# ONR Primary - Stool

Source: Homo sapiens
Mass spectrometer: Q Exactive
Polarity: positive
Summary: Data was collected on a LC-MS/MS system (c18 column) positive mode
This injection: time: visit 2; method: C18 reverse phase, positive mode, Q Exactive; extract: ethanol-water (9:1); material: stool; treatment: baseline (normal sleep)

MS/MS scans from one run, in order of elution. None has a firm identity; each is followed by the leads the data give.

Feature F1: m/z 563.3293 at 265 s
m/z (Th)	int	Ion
444.2951	850	C23H42NO7+
443.2878	10000	C24H40N2NaO4+
401.2785	1383	C22H38N2NaO3+
152.0994	454
149.0474	465
C28H48N2NaO8+; most likely C28H48N2O8 as [M+Na]+. No structure assigned. Estimated probability 0.79.

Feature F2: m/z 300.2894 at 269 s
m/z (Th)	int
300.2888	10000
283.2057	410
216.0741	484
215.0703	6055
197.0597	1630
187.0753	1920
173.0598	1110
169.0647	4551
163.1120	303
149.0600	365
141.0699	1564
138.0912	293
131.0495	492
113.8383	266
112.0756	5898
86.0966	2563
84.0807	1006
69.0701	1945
Tentative composition C18H38NO2+. May be an in-source fragment.

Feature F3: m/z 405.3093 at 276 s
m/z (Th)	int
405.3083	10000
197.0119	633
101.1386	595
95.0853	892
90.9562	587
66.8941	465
Composition C22H42N2NaO3+; not identified further. Another ion of the same compound would help confirm this.

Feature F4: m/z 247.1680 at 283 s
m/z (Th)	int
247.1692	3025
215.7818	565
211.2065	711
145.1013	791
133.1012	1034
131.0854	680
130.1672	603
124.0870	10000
Possibly a dimer of the ion at 124.0870. Small ions: 145.1013 C11H13+, 133.1012 C10H13+, 131.0854 C10H11+, 124.0870 C6H10N3+. Formula: undetermined. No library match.

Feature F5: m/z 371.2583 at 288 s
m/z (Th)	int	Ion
371.2594	10000	precursor
354.2511	671
353.2477	9976	C24H33O2+ loss of H2O
335.2377	3027	C24H31O+ loss of 2 H2O
317.2264	630	C24H29+ loss of 3 H2O
271.1686	704	C18H23O2+
245.1535	1864	C16H21O2+
243.1377	663	C16H19O2+
225.1619	670
147.1170	3193	C11H15+
145.1013	3818	C11H13+
135.0804	890	C9H11O+
133.1013	640	C10H13+
121.1008	862	C9H13+
109.1011	2178	C8H13+
95.0856	1831	C7H11+
93.0699	832	C7H9+
81.0701	1085	C6H9+
Tentatively 3-alpha-7-beta-12-keto, CC(CCC(=O)O)C1CCC2C3C(O)CC4CC(O)CCC4(C)C3CC(=O)C12C or a related isomer (C24H38O5, [M+H-2H2O]+). Class: Steroids and steroid derivatives. Estimated probability 0.62.
Candidates, with the chance of each: 39% 3-alpha-7-beta-12-keto, CC(CCC(=O)O)C1CCC2C3C(O)CC4CC(O)CCC4(C)C3CC(=O)C12C as [M+H-2H2O]+; 7% 9(11),(5beta)-Cholenic acid-3alpha-ol-12-one, CC(CCC(=O)O)C1CCC2C3CCC4CC(O)CCC4(C)C3=CC(=O)C12C as [M+H-H2O]+; 6% CC(CCC(=O)O)C1CCC2C3CCC4CC(O)CCC4(C)C3C(O)C(=O)C12C as [M+H-2H2O]+; 48% not listed

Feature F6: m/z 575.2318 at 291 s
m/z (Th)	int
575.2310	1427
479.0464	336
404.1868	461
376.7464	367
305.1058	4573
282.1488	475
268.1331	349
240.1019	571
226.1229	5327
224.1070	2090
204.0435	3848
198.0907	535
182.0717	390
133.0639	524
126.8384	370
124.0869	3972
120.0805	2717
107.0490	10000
Small ions: 124.0869 C6H10N3+, 120.0805 C8H10N+, 107.0490 C7H7O+. Commonly read as 120.0805 (phenylalanine immonium), though other structures fit. Formula: undetermined. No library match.

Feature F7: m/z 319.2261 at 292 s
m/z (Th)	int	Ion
319.2287	1168	precursor
302.2201	853
301.2150	10000
283.2046	3159	C20H27O+ loss of 2 H2O
175.1122	840	C12H15O+
163.1117	4978	C11H15O+
151.1119	745	C10H15O+
145.1009	2510	C11H13+
135.1166	973	C10H15+
133.1008	1261	C10H13+
121.1011	1198	C9H13+
119.0854	2073	C9H11+
109.1015	850	C8H13+
107.0854	3408	C8H11+
105.0702	955	C8H9+
95.0855	2517	C7H11+
93.0696	1202	C7H9+
81.0701	1346	C6H9+
Composition C20H31O3+; not identified further. Estimated probability 1.00.

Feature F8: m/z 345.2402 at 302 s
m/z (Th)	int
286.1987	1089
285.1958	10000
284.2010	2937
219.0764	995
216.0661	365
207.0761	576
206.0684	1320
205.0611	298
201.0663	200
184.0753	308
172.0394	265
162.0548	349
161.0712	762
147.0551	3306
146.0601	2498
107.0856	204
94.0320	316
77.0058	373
Tentative composition C20H34NaO3+. Another ion of the same compound would help confirm this. Much of the strong signal is not assigned to this ion.

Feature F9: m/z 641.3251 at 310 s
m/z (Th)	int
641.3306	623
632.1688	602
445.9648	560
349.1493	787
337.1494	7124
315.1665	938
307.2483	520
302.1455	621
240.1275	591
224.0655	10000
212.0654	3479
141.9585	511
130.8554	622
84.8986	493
Ranked ion formulas (unconfirmed): C29H50N2NaO12+, score 0.30. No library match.

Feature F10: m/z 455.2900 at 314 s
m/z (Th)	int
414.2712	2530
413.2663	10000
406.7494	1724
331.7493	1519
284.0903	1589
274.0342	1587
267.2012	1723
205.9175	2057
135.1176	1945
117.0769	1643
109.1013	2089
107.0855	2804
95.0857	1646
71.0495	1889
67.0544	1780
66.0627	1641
Small ions: 109.1013 C8H13+, 107.0855 C8H11+, 95.0857 C7H11+, 71.0495 C4H7O+, 67.0544 C5H7+. Formula: undetermined. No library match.

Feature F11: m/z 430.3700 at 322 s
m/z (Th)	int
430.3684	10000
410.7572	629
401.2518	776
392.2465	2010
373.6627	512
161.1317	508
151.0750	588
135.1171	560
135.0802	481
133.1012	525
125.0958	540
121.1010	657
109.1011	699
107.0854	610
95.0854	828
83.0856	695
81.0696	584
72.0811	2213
Small ions: 135.1171 C10H15+, 135.0802 C9H11O+, 133.1012 C10H13+, 125.0958 C8H13O+, 121.1010 C9H13+, 109.1011 C8H13+, 107.0854 C8H11+, 95.0854 C7H11+, 83.0856 C6H11+, 81.0696 C6H9+, 72.0811 C4H10N+. Formula: undetermined. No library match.

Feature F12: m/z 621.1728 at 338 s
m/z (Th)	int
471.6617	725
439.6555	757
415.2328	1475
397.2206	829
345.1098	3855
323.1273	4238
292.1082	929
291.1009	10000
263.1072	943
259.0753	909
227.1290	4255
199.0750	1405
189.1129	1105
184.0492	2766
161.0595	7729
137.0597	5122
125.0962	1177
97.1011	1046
Small ions: 137.0597 C8H9O2+, 125.0962 C8H13O+, 97.1011 C7H13+. Formula: undetermined. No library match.

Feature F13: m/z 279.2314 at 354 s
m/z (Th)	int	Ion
279.2328	7051	precursor
255.2448	720
204.0437	10000
156.0115	3433
135.1173	764	C10H15+
124.0869	3352
123.1170	1357	C9H15+
121.1012	1487	C9H13+
119.0857	1025	C9H11+
109.1011	4153	C8H13+
108.0446	1360
95.0854	6460	C7H11+
93.0701	1412	C7H9+
81.0700	8389	C6H9+
79.0543	1205	C6H7+
69.0700	837	C5H9+
67.0545	6040	C5H7+
57.0704	782	C4H9+
Composition C18H31O2+; not identified further. Estimated probability 0.99.

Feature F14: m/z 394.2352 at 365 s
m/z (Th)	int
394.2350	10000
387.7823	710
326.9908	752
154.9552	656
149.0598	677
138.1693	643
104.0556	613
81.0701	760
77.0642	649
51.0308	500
Composition C23H33NNaO3+; not identified further. Another ion of the same compound would help confirm this.

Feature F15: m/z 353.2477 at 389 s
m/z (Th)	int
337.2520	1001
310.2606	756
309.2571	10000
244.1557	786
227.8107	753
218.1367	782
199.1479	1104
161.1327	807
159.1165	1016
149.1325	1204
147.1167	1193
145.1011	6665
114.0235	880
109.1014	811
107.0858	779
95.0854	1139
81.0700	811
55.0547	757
Ranked ion formulas (unconfirmed): C24H33O2+, score 0.59. Under C24H33O2+: assigned ions: 309.2571 C23H33+, 199.1479 C15H19+, 161.1327 C12H17+, 159.1165 C12H15+, 149.1325 C11H17+, 147.1167 C11H15+, 145.1011 C11H13+, 109.1014 C8H13+, 107.0858 C8H11+, 95.0854 C7H11+, 81.0700 C6H9+, 55.0547 C4H7+. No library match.

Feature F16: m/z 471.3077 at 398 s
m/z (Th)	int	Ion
196.1430	633
185.1315	625	C14H17+
173.0209	4751	C3H10O6P+
140.9181	590
98.9841	10000	H4O4P+
85.1015	598	C6H13+
75.0442	3684	C3H7O2+
71.0858	1493	C5H11+
57.0704	1065	C4H9+
A weak lead: LPG O-16:0, C22H47O8P, [M+H]+. Estimated probability 0.68.

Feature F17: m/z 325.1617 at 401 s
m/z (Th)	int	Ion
325.1606	10000	precursor
279.1564	2288	C14H24NaO4+ loss of CH2O2
264.2681	1471
237.9035	1252
160.1190	1043
126.0147	1107
121.1004	1392	C9H13+
108.1314	1065
95.0852	1712	C7H11+
93.0696	1463	C7H9+
81.0698	1605	C6H9+
71.0856	902	C5H11+
67.0546	1202	C5H7+
Tentative composition C15H26NaO6+. Estimated probability 0.74.

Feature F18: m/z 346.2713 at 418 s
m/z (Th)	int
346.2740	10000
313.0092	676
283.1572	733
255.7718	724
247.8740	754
Tentative composition C20H37NNaO2+.

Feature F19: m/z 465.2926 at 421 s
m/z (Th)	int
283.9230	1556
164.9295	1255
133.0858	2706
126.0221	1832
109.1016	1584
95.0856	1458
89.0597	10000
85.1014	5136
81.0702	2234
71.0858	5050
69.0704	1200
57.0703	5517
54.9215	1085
Small ions: 133.0858 C6H13O3+, 109.1016 C8H13+, 95.0856 C7H11+, 89.0597 C4H9O2+, 85.1014 C6H13+, 81.0702 C6H9+, 71.0858 C5H11+, 69.0704 C5H9+, 57.0703 C4H9+. Commonly read as 133.0858 (polyethylene glycol unit), 89.0597 (polyethylene glycol unit), though other structures fit. Formula: undetermined. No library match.

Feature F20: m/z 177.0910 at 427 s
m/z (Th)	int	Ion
177.0909	10000	precursor
153.9372	2329
149.0961	2026	C10H13O+ loss of CO
131.0851	569	C10H11+ loss of CH2O2
121.1011	2196	C9H13+ loss of C2O2
121.0649	889	C8H9O+ loss of C3H4O
119.0494	906	C8H7O+ loss of C3H6O
109.1008	450
107.0854	915	C8H11+ loss of C3H2O2
95.0854	900	C7H11+ loss of C4H2O2
93.0699	514	C7H9+ loss of C4H4O2
91.0542	482	C7H7+ loss of C4H6O2
Composition C11H13O2+; not identified further. May be an in-source fragment. Estimated probability 1.00.

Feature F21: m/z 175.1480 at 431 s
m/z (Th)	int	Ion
175.1479	10000	precursor
169.9514	500
151.9385	4497
147.1169	2832	C11H15+ loss of C2H4
133.9290	768
133.1012	2854	C10H13+ loss of C3H6
119.0855	3054	C9H11+ loss of C4H8
105.0700	1914	C8H9+ loss of C5H10
93.0699	850	C7H9+ loss of C6H10
92.9003	688
91.0543	1112	C7H7+ loss of C6H12
81.0695	545	C6H9+ loss of C7H10
Composition C13H19+; not identified further. Estimated probability 1.00.

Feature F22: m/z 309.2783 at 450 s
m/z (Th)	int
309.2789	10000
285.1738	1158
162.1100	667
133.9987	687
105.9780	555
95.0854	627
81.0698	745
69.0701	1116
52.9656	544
Composition C20H37O2+; not identified further.

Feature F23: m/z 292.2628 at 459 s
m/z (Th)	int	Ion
292.2633	10000	precursor
284.9737	695
264.2674	1576
110.0601	1639	C6H8NO+
95.0855	763	C7H11+
C19H34NO+; most likely C19H33NO as [M+H]+. No structure assigned. Estimated probability 0.71.
Candidates for C19H33NO [M+H]+, with the chance of each: 27% Mycalazal 14, CCCCCCCCCCCCCCc1ccc(C=O)[nH]1; 6% 4-tetradecyl-1H-pyrrole-2-carbaldehyde, CCCCCCCCCCCCCCc1c[nH]c(C=O)c1; 67% not listed

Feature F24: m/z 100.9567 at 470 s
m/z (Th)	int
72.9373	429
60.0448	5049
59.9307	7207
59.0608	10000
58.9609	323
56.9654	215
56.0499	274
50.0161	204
Formula: undetermined. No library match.

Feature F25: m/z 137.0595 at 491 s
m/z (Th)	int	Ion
137.0596	10000	precursor
109.0760	2090
109.0648	3523	C7H9O+ loss of CO
97.0759	374
96.8967	391
96.0553	408
95.0854	1182
95.0604	340
91.0544	283	C7H7+ loss of CH2O2
81.0700	4160	C6H9+ loss of C2O2
79.0544	1388	C6H7+ loss of C2H2O2
70.9419	292
69.0337	422	C4H5O+ loss of C4H4O
68.0496	285
67.0543	1044	C5H7+ loss of C3H2O2
64.9237	244
59.9103	235
55.9460	272
Tentative composition C8H9O2+. This spectrum alone may not be enough to confirm it. Estimated probability 0.84.

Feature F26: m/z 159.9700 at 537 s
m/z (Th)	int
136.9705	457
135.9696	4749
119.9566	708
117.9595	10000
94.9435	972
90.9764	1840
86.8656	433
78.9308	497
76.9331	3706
Reads as inorganic or metal-containing ion. Estimated probability 0.80.

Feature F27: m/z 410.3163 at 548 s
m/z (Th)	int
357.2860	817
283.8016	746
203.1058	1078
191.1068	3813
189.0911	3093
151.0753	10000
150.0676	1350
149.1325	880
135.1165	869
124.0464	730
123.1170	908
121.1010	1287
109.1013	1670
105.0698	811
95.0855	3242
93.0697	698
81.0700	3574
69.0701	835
Small ions: 149.1325 C11H17+, 135.1165 C10H15+, 123.1170 C9H15+, 121.1010 C9H13+, 109.1013 C8H13+, 105.0698 C8H9+, 95.0855 C7H11+, 93.0697 C7H9+, 81.0700 C6H9+, 69.0701 C5H9+. Formula: undetermined. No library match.
